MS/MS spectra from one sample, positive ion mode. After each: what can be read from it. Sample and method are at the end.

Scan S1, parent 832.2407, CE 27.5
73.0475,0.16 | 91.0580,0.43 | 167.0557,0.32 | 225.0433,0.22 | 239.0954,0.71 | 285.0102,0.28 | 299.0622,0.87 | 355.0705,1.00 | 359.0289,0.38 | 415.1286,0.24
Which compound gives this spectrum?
Reads as siloxane background ion. Observed at 14.3 min.

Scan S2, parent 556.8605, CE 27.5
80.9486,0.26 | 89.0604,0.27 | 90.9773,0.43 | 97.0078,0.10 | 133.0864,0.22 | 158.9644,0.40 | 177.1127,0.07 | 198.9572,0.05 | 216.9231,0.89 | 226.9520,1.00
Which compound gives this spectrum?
Reads as inorganic or metal-containing ion. Observed at 14.3 min.

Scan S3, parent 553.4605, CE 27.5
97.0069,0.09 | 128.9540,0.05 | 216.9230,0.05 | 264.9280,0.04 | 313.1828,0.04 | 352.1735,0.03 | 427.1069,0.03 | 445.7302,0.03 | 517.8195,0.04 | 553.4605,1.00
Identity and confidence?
Composition C35H62NaO3+; not identified further. This ion alone may not settle the call. Observed at 14.5 min.

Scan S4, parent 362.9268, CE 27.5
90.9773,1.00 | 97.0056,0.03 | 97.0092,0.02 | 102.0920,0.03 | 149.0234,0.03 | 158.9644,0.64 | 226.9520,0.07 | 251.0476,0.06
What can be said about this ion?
Likely salt cluster ion: C5H5O10Na6+. Observed at 14.5 min.

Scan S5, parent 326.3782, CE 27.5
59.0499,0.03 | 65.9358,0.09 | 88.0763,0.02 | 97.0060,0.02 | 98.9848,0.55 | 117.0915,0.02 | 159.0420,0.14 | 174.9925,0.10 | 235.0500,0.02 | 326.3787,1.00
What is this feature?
Ion formula probably C22H48N+. Observed at 14.2 min.

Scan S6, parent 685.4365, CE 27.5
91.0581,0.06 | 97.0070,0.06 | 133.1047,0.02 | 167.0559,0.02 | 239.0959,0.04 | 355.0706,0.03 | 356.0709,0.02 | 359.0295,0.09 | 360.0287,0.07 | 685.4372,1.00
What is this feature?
Composition C42H63NaO4P+; not identified further. This ion alone may not settle the call. Observed at 14.3 min.

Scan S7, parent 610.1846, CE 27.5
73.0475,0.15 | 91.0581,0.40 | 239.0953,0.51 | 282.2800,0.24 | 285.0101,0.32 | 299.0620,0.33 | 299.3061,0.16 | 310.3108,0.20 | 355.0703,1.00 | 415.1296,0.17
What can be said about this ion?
Reads as siloxane background ion. Observed at 14.2 min.

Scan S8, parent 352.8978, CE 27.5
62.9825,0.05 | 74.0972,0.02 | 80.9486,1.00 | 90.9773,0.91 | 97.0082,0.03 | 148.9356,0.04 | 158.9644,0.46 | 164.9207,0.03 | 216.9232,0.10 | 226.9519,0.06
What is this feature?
Reads as inorganic or metal-containing ion. Observed at 14.2 min.

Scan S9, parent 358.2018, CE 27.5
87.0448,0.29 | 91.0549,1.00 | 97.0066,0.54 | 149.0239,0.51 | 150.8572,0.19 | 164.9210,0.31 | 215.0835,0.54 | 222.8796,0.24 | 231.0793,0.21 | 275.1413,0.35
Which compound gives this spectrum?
Ion formula probably C21H28NO4+. This scan alone may not settle the call. Observed at 14.5 min.

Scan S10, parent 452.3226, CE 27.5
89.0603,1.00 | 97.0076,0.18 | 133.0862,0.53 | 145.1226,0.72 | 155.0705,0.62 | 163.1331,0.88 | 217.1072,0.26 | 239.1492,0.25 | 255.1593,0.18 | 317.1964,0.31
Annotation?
[M+NH4]+ of C22H42O8, probably Bis[2-(2-butoxyethoxy)ethyl] hexandioate, CCCCOCCOCCOC(=O)CCCCC(=O)OCCOCCOCCCC. Observed at 14.6 min.
Chance of each structure for C22H42O8 [M+NH4]+: Bis[2-(2-butoxyethoxy)ethyl] hexandioate, CCCCOCCOCCOC(=O)CCCCC(=O)OCCOCCOCCCC, p=0.72; not listed, p=0.28
Fragment ions: 239.1492 = C10H23O6+; 217.1072 = C10H17O5+; 163.1331 = C8H19O3+; 155.0705 = C8H11O3+; 145.1226 = C8H17O2+; 133.0862 = C6H13O3+; 89.0603 = C4H9O2+

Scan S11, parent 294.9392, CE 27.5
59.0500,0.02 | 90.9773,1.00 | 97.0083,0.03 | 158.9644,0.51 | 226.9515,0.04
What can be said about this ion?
Reads as inorganic or metal-containing ion. Observed at 14.3 min.

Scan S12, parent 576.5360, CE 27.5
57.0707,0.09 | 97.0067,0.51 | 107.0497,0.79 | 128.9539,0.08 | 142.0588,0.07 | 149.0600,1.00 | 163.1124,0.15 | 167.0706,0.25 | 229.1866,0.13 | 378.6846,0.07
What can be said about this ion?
Ion formula probably C37H70NO3+. This scan alone may not settle the call. Observed at 14.4 min.
Fragment ions: 167.0706 = C9H11O3+; 163.1124 = C11H15O+; 149.0600 = C9H9O2+; 107.0497 = C7H7O+; 57.0707 = C4H9+

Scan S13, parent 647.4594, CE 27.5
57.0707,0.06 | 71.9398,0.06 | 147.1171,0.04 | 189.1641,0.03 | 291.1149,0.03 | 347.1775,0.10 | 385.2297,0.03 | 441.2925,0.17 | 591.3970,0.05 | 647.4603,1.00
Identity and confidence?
[M+H]+ of C42H63O3P; best candidate, uncertain: Irgafos 168, CC(C)(C)c1ccc(OP(Oc2ccc(C(C)(C)C)cc2C(C)(C)C)Oc2ccc(C(C)(C)C)cc2C(C)(C)C)c(C(C)(C)C)c1. Likely class: Benzene and substituted derivatives. Observed at 14.2 min.
Chance of each structure for C42H63O3P [M+H]+: Irgafos 168, CC(C)(C)c1ccc(OP(Oc2ccc(C(C)(C)C)cc2C(C)(C)C)Oc2ccc(C(C)(C)C)cc2C(C)(C)C)c(C(C)(C)C)c1, p=0.61; tris(3,5-ditert-butylphenyl) phosphite, CC(C)(C)c1cc(OP(Oc2cc(C(C)(C)C)cc(C(C)(C)C)c2)Oc2cc(C(C)(C)C)cc(C(C)(C)C)c2)cc(C(C)(C)C)c1, p=0.07; not listed, p=0.32
Fragment ions: 647.4603 = precursor; 591.3970 = C38H56O3P+ (loss of C4H8); 347.1775 = C20H28O3P+; 291.1149 = C16H20O3P+; 189.1641 = C14H21+; 147.1171 = C11H15+; 57.0707 = C4H9+

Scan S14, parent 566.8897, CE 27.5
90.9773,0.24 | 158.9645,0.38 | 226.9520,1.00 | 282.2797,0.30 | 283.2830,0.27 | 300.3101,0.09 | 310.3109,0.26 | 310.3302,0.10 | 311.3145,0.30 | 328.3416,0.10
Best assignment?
Likely salt cluster ion: C8O8F12Na5+. The spectrum may be mixed. Observed at 14.4 min.

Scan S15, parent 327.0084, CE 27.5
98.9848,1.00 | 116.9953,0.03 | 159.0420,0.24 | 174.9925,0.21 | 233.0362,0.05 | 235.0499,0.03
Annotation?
Ion formula probably C9H19Cl3O4P+. Observed at 14.6 min.

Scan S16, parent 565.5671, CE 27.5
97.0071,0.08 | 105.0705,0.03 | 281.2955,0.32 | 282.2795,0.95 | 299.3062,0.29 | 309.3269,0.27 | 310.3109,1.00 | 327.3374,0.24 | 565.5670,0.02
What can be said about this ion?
Likely N-[2-(hexadecanoylamino)ethyl]octadecanamide, CCCCCCCCCCCCCCCCCC(=O)NCCNC(=O)CCCCCCCCCCCCCCC or a close isomer (C36H72N2O2, [M+H]+). Likely class: Fatty Acyls. Observed at 14.2 min.
Chance of each structure for C36H72N2O2 [M+H]+: N-[2-(hexadecanoylamino)ethyl]octadecanamide, CCCCCCCCCCCCCCCCCC(=O)NCCNC(=O)CCCCCCCCCCCCCCC, p=0.73; not listed, p=0.27
Fragment ions: 565.5670 = precursor; 327.3374 = C20H43N2O+; 310.3109 = C20H40NO+; 309.3269 = C20H41N2+; 299.3062 = C18H39N2O+; 282.2795 = C18H36NO+; 281.2955 = C18H37N2+

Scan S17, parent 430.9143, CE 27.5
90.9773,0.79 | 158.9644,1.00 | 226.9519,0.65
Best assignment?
Likely salt cluster ion: C6H6O12Na7+. Observed at 14.3 min.

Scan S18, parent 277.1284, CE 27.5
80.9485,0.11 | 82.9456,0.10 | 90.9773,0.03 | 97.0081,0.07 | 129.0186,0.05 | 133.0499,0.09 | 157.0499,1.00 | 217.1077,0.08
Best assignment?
[M+H]+ of C12H20O7, probably Triethyl citrate, CCOC(=O)CC(O)(CC(=O)OCC)C(=O)OCC. Likely class: Carboxylic acids and derivatives. Observed at 14.2 min.
Chance of each structure for C12H20O7 [M+H]+: Triethyl citrate, CCOC(=O)CC(O)(CC(=O)OCC)C(=O)OCC, p=0.87; not listed, p=0.13
Fragment ions: 217.1077 = C10H17O5+ (loss of C2H4O2); 157.0499 = C7H9O4+; 133.0499 = C5H9O4+; 129.0186 = C5H5O4+

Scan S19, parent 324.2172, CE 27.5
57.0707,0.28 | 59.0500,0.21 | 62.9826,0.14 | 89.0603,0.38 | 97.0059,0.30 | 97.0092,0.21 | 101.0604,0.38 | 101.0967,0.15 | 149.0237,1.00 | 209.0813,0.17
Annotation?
Ion C18H30NO4+, likely [M+NH4]+ of C18H26O4; structure open. Likely class: Benzene and substituted derivatives. Observed at 14.3 min.
Chance of each structure for C18H26O4 [M+NH4]+: 2-O-heptyl 1-O-propyl benzene-1,2-dicarboxylate, CCCCCCCOC(=O)c1ccccc1C(=O)OCCC, p=0.16; CCCOC(=O)c1ccccc1C(=O)OC(C(C)C)C(C)C, p=0.06; 4-O-heptyl 1-O-propyl benzene-1,4-dicarboxylate, CCCCCCCOC(=O)c1ccc(C(=O)OCCC)cc1, p=0.05; 3-O-heptyl 1-O-propyl benzene-1,3-dicarboxylate, CCCCCCCOC(=O)c1cccc(C(=O)OCCC)c1, p=0.03; not listed, p=0.70
Fragment ions: 209.0813 = C11H13O4+; 149.0237 = C8H5O3+; 101.0967 = C6H13O+; 101.0604 = C5H9O2+; 59.0500 = C3H7O+; 57.0707 = C4H9+

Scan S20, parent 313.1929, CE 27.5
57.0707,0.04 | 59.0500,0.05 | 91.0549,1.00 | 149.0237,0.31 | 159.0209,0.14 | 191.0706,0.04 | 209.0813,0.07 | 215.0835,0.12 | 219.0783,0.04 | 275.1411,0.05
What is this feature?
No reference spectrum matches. Ranked ion formulas (unconfirmed): C17H30O3P+ (score 0.36, explains 59%). Low-mass fragments fit 91.0549 C7H7+. The spectrum may be mixed. Observed at 14.6 min.

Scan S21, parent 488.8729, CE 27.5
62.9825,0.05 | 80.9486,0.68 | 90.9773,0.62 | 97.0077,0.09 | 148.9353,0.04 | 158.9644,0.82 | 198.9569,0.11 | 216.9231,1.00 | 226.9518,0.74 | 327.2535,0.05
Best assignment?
Reads as inorganic or metal-containing ion. Observed at 14.2 min.

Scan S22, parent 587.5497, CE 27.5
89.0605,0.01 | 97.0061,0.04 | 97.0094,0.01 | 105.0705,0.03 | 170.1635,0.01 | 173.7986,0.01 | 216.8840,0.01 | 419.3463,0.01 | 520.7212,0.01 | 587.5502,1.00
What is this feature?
Composition C36H72N2NaO2+; not identified further. This ion alone may not settle the call. Observed at 14.5 min.

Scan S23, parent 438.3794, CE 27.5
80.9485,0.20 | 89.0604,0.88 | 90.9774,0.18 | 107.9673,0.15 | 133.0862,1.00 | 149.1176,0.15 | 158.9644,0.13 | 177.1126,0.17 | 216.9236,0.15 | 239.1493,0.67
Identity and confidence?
Ion C23H52NO6+, likely [M+NH4]+ of C23H48O6; structure open. Likely class: Organooxygen compounds. Observed at 14.2 min.
Chance of each structure for C23H48O6 [M+NH4]+: 2-[2-[2-[2-(2-tridecoxyethoxy)ethoxy]ethoxy]ethoxy]ethanol, CCCCCCCCCCCCCOCCOCCOCCOCCOCCO, p=0.30; CCCCCCCCCCCC(C)OCCOCCOCCOCCOCCO (in silico), p=0.07; not listed, p=0.63
Fragment ions: 239.1493 = C10H23O6+; 149.1176 = C7H17O3+

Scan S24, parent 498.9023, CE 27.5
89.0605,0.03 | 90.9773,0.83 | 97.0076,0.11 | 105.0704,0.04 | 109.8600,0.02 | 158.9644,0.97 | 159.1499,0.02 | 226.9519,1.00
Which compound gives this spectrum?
Likely salt cluster ion: C7H3O10F6Na6+. Observed at 14.5 min.

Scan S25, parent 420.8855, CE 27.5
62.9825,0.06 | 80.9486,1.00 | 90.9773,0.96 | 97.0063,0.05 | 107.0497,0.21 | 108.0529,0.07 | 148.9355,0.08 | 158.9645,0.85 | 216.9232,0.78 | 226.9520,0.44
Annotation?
Reads as inorganic or metal-containing ion. Observed at 14.3 min.

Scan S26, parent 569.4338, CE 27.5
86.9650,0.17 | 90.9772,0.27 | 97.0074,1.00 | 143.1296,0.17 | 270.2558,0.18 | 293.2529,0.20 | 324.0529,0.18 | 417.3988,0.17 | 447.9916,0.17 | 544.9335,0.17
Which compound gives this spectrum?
Composition C35H62KO3+; not identified further. This ion alone may not settle the call. Much of the strong signal is not assigned to this ion. Observed at 14.2 min.

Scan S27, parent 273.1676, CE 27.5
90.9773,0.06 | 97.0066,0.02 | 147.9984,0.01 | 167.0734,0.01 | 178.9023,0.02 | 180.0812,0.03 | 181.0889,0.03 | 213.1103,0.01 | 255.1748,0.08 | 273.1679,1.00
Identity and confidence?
Composition C12H26NaO5+; not identified further. This ion alone may not settle the call. Observed at 14.4 min.

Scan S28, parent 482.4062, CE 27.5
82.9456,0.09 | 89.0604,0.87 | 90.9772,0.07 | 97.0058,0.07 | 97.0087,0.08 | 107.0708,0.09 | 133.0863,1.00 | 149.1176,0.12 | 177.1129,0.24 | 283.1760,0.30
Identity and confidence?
Ion C25H56NO7+, likely [M+NH4]+ of C25H52O7; structure open. Likely class: Organooxygen compounds. Observed at 14.5 min.
Chance of each structure for C25H52O7 [M+NH4]+: CCCCCCCCCCCCCOCCOCCOCCOCCOCCOCCO, p=0.27; CCCCCCCCCCCC(C)OCCOCCOCCOCCOCCOCCO (in silico), p=0.08; not listed, p=0.65
Fragment ions: 283.1760 = C12H27O7+; 149.1176 = C7H17O3+; 107.0708 = C4H11O3+

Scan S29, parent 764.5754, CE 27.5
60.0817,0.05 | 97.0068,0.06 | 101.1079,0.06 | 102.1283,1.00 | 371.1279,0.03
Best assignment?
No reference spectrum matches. No formula scored well. Low-mass fragments fit 102.1283 C6H16N+, 101.1079 C5H13N2+. Observed at 14.3 min.

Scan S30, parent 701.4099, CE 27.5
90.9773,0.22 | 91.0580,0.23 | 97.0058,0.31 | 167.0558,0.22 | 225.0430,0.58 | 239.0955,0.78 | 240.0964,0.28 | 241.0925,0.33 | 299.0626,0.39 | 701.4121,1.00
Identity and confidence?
Ion formula probably C42H63KO4P+. This ion alone may not settle the call. Much of the strong signal is not assigned to this ion. Observed at 14.2 min.

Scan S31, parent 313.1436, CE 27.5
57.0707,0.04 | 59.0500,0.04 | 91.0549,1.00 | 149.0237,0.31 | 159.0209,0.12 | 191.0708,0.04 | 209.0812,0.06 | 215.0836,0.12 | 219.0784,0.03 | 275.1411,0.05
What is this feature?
Likely Benzyl butyl phthalate, CCCCOC(=O)c1ccccc1C(=O)OCc1ccccc1 or a close isomer (C19H20O4, [M+H]+). Likely class: Benzene and substituted derivatives. Observed at 14.3 min.
Chance of each structure for C19H20O4 [M+H]+: Benzyl butyl phthalate, CCCCOC(=O)c1ccccc1C(=O)OCc1ccccc1, p=0.83; not listed, p=0.17
Fragment ions: 209.0812 = C11H13O4+; 191.0708 = C11H11O3+; 149.0237 = C8H5O3+; 91.0549 = C7H7+; 59.0500 = C3H7O+; 57.0707 = C4H9+

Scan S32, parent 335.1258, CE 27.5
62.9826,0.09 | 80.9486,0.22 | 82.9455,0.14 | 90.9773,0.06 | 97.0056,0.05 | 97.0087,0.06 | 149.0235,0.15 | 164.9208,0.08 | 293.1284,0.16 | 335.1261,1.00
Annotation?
Composition C19H20NaO4+; not identified further. This ion alone may not settle the call. Observed at 14.5 min.

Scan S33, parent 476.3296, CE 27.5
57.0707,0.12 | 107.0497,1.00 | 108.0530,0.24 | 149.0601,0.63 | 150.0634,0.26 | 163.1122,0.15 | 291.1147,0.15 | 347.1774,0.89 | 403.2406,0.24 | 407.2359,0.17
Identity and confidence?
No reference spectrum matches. Ranked ion formulas (unconfirmed): C28H47NO3P+ (score 0.21, explains 58%). Low-mass fragments fit 163.1122 C11H15O+, 107.0497 C7H7O+. Observed at 14.4 min.

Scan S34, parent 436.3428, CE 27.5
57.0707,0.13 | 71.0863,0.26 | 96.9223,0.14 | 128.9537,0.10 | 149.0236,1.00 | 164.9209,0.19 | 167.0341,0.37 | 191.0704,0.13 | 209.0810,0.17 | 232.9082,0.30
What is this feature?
[M+NH4]+ of C26H42O4; a weak lead is Diisononyl phthalate, CC(C)CCCCCCOC(=O)c1ccccc1C(=O)OCCCCCCC(C)C or something close to it. Likely class: Benzene and substituted derivatives. Observed at 14.6 min.
Chance of each structure for C26H42O4 [M+NH4]+: Diisononyl phthalate, CC(C)CCCCCCOC(=O)c1ccccc1C(=O)OCCCCCCC(C)C, p=0.26; 3-O-pentadecyl 1-O-propyl benzene-1,3-dicarboxylate, CCCCCCCCCCCCCCCOC(=O)c1cccc(C(=O)OCCC)c1, p=0.03; Dinonyl phthalate, CCCCCCCCCOC(=O)c1ccccc1C(=O)OCCCCCCCCC, p=0.03; Octyl decyl phthalate, CCCCCCCCCCOC(=O)c1ccccc1C(=O)OCCCCCCCC, p=0.03; not listed, p=0.65
Fragment ions: 209.0810 = C11H13O4+; 191.0704 = C11H11O3+; 167.0341 = C8H7O4+; 149.0236 = C8H5O3+; 71.0863 = C5H11+; 57.0707 = C4H9+

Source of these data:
Sample origin: Homo sapiens
Acquired on: Thermo Q Exactive Orbitrap
Study design: Time-resolved lipidomics of human TERT-hWA adipocyte spheroids during adipogenic differentiation, sampled at days 0, 6, 12 and 19. Lipids were separated into ACN (polar) and hexane (neutral) phases and analysed by LC-MS/MS.
Time: day 6
Method: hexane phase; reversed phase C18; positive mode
Material: Adipocyte spheroids
Treatment: adipogenic differentiation cocktail
Extract: hexane phase
Strain: TERT-hWA
Project: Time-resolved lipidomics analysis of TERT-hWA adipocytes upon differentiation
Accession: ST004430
